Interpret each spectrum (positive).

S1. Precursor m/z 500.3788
moz:57.034, abundance:9, ion:C3H5O+; moz:59.050, abundance:100, ion:C3H7O+; moz:67.055, abundance:14, ion:C5H7+; moz:79.055, abundance:8, ion:C6H7+; moz:81.070, abundance:15, ion:C6H9+; moz:86.097, abundance:92; moz:90.977, abundance:8; moz:93.070, abundance:12, ion:C7H9+; moz:95.086, abundance:22, ion:C7H11+; moz:117.091, abundance:36, ion:C6H13O2+; moz:121.102, abundance:7, ion:C9H13+; moz:125.000, abundance:19; moz:163.015, abundance:15; moz:175.134, abundance:7, ion:C9H19O3+; moz:181.026, abundance:33; moz:184.074, abundance:8; moz:270.877, abundance:12; moz:272.873, abundance:14; moz:274.872, abundance:13; moz:276.950, abundance:20; moz:334.806, abundance:17; moz:336.803, abundance:27; moz:337.806, abundance:10; moz:338.800, abundance:51; moz:354.798, abundance:7; moz:360.784, abundance:12; moz:362.782, abundance:14; moz:364.780, abundance:27
Call: Ion formula probably C24H54NO9+. Estimated probability 0.79. tR 3186 s.

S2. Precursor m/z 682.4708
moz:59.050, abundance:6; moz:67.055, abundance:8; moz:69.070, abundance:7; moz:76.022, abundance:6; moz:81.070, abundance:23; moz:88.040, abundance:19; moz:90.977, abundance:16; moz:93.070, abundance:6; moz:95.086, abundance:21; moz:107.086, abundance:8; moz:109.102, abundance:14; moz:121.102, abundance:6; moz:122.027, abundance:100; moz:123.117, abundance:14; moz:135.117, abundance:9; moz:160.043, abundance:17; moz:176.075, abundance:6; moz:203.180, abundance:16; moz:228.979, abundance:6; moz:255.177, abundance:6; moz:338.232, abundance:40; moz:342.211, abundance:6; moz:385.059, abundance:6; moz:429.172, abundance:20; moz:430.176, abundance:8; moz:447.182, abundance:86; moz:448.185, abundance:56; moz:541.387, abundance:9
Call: Fragments with one fitting formula: 135.117 C10H15+, 123.117 C9H15+, 121.102 C9H13+, 109.102 C8H13+, 107.086 C8H11+, 95.086 C7H11+, 93.070 C7H9+, 88.040 C3H6NO2+, 81.070 C6H9+, 69.070 C5H9+, 67.055 C5H7+. Formula: undetermined. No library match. tR 3201 s.

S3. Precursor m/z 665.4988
moz:59.050, abundance:15, ion:C3H7O+; moz:69.071, abundance:5, ion:C5H9+; moz:81.071, abundance:5, ion:C6H9+; moz:90.977, abundance:7; moz:93.071, abundance:8, ion:C7H9+; moz:95.086, abundance:9, ion:C7H11+; moz:120.966, abundance:6; moz:130.003, abundance:18; moz:148.013, abundance:100, ion:C2H8NNaO3P+; moz:184.073, abundance:8; moz:213.003, abundance:5; moz:293.196, abundance:6; moz:326.720, abundance:5; moz:369.045, abundance:7; moz:373.164, abundance:5; moz:387.056, abundance:9; moz:429.188, abundance:30; moz:431.205, abundance:26; moz:447.195, abundance:5; moz:449.216, abundance:6; moz:538.478, abundance:5; moz:538.558, abundance:5; moz:540.475, abundance:81, ion:C34H63NNaO2+; moz:541.475, abundance:5; moz:545.454, abundance:8; moz:558.485, abundance:99; moz:559.488, abundance:17; moz:585.333, abundance:7
Call: Ion C36H71N2NaO5P+, likely [M+Na]+ of C36H71N2O5P; structure open. Another ion of the same compound would help confirm this. Estimated probability 0.82. tR 3202 s.

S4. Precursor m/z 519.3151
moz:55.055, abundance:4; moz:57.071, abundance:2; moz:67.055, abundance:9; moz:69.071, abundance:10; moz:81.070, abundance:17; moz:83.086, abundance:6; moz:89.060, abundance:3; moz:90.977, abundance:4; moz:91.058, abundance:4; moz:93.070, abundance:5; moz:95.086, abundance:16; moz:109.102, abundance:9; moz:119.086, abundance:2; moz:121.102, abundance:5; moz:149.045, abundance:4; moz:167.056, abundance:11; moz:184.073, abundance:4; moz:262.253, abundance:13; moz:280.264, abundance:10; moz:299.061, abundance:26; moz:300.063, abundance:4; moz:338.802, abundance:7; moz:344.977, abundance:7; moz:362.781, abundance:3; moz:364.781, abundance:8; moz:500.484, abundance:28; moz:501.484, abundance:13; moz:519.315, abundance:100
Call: Likely siloxane background ion. A better scan would help confirm this. Estimated probability 0.93. tR 3206 s.

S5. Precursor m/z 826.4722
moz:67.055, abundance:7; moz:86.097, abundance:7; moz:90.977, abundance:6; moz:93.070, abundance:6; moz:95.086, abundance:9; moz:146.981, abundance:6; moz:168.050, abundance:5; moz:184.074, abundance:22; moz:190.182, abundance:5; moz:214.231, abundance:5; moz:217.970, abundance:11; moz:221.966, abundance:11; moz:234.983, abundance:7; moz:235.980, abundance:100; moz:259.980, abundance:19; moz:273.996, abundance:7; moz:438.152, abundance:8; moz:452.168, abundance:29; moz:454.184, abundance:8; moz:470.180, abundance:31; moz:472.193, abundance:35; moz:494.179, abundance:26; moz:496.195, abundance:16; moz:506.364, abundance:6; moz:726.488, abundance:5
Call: Fragments with one fitting formula: 95.086 C7H11+, 93.070 C7H9+, 86.097 C5H12N+. Formula: undetermined. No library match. tR 3208 s.

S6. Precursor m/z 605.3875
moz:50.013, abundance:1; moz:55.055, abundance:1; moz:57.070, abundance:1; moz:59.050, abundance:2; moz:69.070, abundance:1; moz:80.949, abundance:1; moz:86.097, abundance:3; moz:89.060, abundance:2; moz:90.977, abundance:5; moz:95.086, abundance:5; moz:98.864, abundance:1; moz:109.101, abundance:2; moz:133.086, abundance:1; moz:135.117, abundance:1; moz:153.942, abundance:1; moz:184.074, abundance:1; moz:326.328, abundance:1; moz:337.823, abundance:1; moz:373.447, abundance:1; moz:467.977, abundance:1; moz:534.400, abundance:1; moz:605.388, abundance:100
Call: Fragments with one fitting formula: 133.086 C6H13O3+, 109.101 C8H13+, 95.086 C7H11+, 89.060 C4H9O2+, 86.097 C5H12N+, 69.070 C5H9+, 59.050 C3H7O+, 57.070 C4H9+, 55.055 C4H7+. Possible markers: 133.086 (polyethylene glycol unit), 89.060 (polyethylene glycol unit). Formula: undetermined. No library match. tR 3210 s.

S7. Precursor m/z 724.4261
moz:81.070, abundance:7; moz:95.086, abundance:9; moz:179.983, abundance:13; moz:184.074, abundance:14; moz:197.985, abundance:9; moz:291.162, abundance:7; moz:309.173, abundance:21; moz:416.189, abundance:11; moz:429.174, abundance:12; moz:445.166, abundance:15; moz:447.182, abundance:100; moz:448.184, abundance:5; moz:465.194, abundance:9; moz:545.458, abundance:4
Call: Fragments with one fitting formula: 95.086 C7H11+, 81.070 C6H9+. Formula: undetermined. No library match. tR 3212 s.

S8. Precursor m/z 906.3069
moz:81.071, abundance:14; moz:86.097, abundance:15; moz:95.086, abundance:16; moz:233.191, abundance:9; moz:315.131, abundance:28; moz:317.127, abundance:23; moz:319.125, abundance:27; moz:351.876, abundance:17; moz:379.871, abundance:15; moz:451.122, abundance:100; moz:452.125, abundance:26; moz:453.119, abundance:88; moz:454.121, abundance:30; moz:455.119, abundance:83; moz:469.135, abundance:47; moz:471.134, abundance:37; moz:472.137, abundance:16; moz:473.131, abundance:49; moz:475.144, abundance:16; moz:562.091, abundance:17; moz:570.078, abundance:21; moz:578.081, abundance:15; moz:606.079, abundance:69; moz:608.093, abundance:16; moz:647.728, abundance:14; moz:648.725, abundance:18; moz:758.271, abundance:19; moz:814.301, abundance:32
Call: Fragments with one fitting formula: 95.086 C7H11+, 86.097 C5H12N+, 81.071 C6H9+. Possible markers: 86.097 (leucine or isoleucine immonium). Formula: undetermined. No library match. tR 3214 s.

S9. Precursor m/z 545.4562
moz:55.055, abundance:13, ion:C4H7+; moz:57.071, abundance:8, ion:C4H9+; moz:67.055, abundance:51, ion:C5H7+; moz:69.071, abundance:42, ion:C5H9+; moz:79.055, abundance:15, ion:C6H7+; moz:81.070, abundance:87, ion:C6H9+; moz:83.086, abundance:33, ion:C6H11+; moz:91.055, abundance:5, ion:C7H7+; moz:93.070, abundance:25, ion:C7H9+; moz:95.086, abundance:100, ion:C7H11+; moz:97.065, abundance:5, ion:C6H9O+; moz:97.102, abundance:39, ion:C7H13+; moz:107.086, abundance:19, ion:C8H11+; moz:109.101, abundance:51, ion:C8H13+; moz:111.081, abundance:6, ion:C7H11O+; moz:111.117, abundance:7, ion:C8H15+; moz:113.096, abundance:5, ion:C7H13O+; moz:121.101, abundance:38, ion:C9H13+; moz:123.117, abundance:21, ion:C9H15+; moz:133.101, abundance:7, ion:C10H13+; moz:135.117, abundance:35, ion:C10H15+; moz:137.132, abundance:9, ion:C10H17+; moz:139.112, abundance:9, ion:C9H15O+; moz:147.117, abundance:7, ion:C11H15+; moz:149.132, abundance:15, ion:C11H17+; moz:219.211, abundance:7, ion:C16H27+; moz:235.206, abundance:6, ion:C16H27O+; moz:237.221, abundance:10, ion:C16H29O+
Call: Ion formula probably C35H61O4+. Estimated probability 0.70. tR 3216 s.

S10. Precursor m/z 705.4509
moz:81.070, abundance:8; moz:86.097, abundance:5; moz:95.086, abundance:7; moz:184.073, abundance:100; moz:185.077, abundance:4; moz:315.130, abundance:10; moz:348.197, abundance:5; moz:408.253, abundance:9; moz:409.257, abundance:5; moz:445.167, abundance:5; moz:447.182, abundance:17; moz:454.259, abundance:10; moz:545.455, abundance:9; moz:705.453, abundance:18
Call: Fragments with one fitting formula: 95.086 C7H11+, 81.070 C6H9+. Formula: undetermined. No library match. tR 3227 s.

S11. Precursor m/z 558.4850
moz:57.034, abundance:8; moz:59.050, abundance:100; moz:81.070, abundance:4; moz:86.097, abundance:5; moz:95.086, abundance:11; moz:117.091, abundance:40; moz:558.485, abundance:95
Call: Fragments with one fitting formula: 117.091 C6H13O2+, 95.086 C7H11+, 86.097 C5H12N+, 57.034 C3H5O+. Formula: undetermined. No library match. tR 3228 s.

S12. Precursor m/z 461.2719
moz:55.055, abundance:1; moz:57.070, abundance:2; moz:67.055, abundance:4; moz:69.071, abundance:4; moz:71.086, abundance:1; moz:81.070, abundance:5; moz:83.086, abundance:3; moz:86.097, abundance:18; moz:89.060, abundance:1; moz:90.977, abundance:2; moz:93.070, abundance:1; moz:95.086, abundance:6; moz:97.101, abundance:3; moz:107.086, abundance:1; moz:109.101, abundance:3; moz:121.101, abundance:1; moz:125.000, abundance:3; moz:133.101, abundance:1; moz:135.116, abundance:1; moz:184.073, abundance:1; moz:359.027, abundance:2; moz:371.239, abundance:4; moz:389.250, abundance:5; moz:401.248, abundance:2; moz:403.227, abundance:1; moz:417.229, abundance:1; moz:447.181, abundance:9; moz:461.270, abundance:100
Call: Fragments with one fitting formula: 133.101 C10H13+, 109.101 C8H13+, 107.086 C8H11+, 97.101 C7H13+, 95.086 C7H11+, 93.070 C7H9+, 89.060 C4H9O2+, 86.097 C5H12N+, 83.086 C6H11+, 81.070 C6H9+, 71.086 C5H11+, 69.071 C5H9+, 67.055 C5H7+, 57.070 C4H9+, 55.055 C4H7+. Formula: undetermined. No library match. tR 3229 s.

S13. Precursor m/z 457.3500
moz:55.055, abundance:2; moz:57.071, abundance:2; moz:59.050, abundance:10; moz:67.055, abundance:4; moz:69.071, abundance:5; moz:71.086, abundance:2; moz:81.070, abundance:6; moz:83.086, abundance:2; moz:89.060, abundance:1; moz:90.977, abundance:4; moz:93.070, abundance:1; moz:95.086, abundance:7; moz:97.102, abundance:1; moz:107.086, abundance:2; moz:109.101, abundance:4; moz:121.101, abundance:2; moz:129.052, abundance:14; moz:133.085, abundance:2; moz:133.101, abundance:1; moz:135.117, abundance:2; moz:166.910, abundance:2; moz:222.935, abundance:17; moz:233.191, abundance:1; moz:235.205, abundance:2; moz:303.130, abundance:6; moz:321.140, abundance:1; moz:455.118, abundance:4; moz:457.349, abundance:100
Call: Fragments with one fitting formula: 135.117 C10H15+, 133.101 C10H13+, 121.101 C9H13+, 109.101 C8H13+, 107.086 C8H11+, 97.102 C7H13+, 95.086 C7H11+, 93.070 C7H9+, 89.060 C4H9O2+, 83.086 C6H11+, 81.070 C6H9+, 71.086 C5H11+, 69.071 C5H9+, 67.055 C5H7+. Formula: undetermined. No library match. tR 3232 s.

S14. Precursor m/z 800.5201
moz:67.055, abundance:7, ion:C5H7+; moz:71.074, abundance:4; moz:79.055, abundance:5, ion:C6H7+; moz:81.071, abundance:12, ion:C6H9+; moz:86.097, abundance:48, ion:C5H12N+; moz:93.070, abundance:7, ion:C7H9+; moz:95.086, abundance:12, ion:C7H11+; moz:109.101, abundance:7, ion:C8H13+; moz:121.101, abundance:7, ion:C9H13+; moz:135.117, abundance:6, ion:C10H15+; moz:146.982, abundance:100, ion:C2H5NaO4P+; moz:177.164, abundance:4, ion:C13H21+; moz:184.073, abundance:9; moz:335.259, abundance:6, ion:C21H35O3+; moz:337.272, abundance:4, ion:C19H38NaO3+; moz:456.122, abundance:7; moz:500.312, abundance:4, ion:C24H48NNaO6P+; moz:595.470, abundance:7; moz:617.454, abundance:89, ion:C32H67NaO7P+; moz:618.456, abundance:20
Call: A weak lead: PC 36:6, C44H76NO8P, [M+Na]+. Estimated probability 0.60. tR 3234 s.

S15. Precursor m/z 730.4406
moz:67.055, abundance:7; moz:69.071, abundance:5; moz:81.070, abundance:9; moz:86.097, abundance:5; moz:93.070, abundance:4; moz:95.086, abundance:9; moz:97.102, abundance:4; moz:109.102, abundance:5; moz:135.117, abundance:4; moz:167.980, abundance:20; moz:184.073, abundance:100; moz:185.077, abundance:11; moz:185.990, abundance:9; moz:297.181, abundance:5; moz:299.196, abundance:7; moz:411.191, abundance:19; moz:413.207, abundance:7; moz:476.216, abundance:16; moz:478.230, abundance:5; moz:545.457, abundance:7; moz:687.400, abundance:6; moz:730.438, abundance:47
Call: Fragments with one fitting formula: 109.102 C8H13+, 95.086 C7H11+, 86.097 C5H12N+, 81.070 C6H9+. Formula: undetermined. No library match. tR 3236 s.

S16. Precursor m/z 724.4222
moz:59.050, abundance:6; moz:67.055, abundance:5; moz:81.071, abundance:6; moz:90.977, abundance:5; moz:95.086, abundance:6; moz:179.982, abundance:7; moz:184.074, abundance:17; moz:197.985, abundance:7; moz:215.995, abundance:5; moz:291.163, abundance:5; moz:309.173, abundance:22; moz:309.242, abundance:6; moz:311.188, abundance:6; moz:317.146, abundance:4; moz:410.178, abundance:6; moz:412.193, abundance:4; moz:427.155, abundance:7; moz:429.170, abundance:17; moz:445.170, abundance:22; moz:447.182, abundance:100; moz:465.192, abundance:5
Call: Fragments with one fitting formula: 95.086 C7H11+, 81.071 C6H9+, 67.055 C5H7+. Formula: undetermined. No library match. tR 3244 s.

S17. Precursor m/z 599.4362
moz:57.034, abundance:13, ion:C3H5O+; moz:59.050, abundance:100, ion:C3H7O+; moz:69.071, abundance:4, ion:C5H9+; moz:81.070, abundance:4, ion:C6H9+; moz:90.977, abundance:13; moz:101.060, abundance:16, ion:C5H9O2+; moz:117.091, abundance:19, ion:C6H13O2+
Call: [M+H]+ of C30H62O11; a weak lead is CC(O)COC(C)COC(C)COC(C)COC(C)COCC(C)OCC(C)OCC(C)OCC(C)OCC(C)O or something close to it. Class: Organooxygen compounds. Estimated probability 0.52. tR 3244 s.
Chance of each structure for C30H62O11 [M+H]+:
  30% PPG (10), CC(O)COC(C)COC(C)COC(C)COC(C)COC(C)COC(C)COC(C)COC(C)COC(C)CO
  13% CC(O)COC(C)COC(C)COC(C)COC(C)COCC(C)OCC(C)OCC(C)OCC(C)OCC(C)O
  57% not listed

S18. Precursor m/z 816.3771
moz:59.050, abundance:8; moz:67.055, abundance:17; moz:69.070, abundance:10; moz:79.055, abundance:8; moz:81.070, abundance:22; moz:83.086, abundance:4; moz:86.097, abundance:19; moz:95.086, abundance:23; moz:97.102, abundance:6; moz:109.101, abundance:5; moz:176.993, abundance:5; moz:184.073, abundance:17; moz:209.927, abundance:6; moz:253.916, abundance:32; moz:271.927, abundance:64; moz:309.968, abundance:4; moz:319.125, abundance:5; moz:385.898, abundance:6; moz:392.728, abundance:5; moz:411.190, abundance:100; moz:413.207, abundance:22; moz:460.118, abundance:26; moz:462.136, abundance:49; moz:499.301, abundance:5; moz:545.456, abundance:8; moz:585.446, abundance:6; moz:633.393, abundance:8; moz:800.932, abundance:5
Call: Fragments with one fitting formula: 97.102 C7H13+, 95.086 C7H11+, 86.097 C5H12N+, 81.070 C6H9+, 79.055 C6H7+, 69.070 C5H9+, 67.055 C5H7+, 59.050 C3H7O+. Formula: undetermined. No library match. tR 3245 s.

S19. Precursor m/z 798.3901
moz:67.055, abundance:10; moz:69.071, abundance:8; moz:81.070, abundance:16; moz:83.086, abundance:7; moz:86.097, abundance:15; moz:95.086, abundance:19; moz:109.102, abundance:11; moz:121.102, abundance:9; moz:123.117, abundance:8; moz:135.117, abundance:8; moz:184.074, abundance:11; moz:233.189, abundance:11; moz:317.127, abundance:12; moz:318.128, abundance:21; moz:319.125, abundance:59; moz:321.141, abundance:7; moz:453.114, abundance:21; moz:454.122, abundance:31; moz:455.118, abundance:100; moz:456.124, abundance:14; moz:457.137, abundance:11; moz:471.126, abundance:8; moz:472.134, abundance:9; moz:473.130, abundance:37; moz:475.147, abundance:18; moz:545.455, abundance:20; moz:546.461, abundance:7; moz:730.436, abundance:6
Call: Fragments with one fitting formula: 135.117 C10H15+, 123.117 C9H15+, 121.102 C9H13+, 109.102 C8H13+, 95.086 C7H11+, 86.097 C5H12N+, 83.086 C6H11+, 81.070 C6H9+, 69.071 C5H9+, 67.055 C5H7+. Formula: undetermined. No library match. tR 3250 s.

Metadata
Organism or sample type: Bathymodiolus childressi
Instrument: Q Exactive
Preparation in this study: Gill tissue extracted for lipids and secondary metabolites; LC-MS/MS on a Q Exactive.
Material: gill tissue
Project: Bathymodiolus comp
Keywords: metabolomics
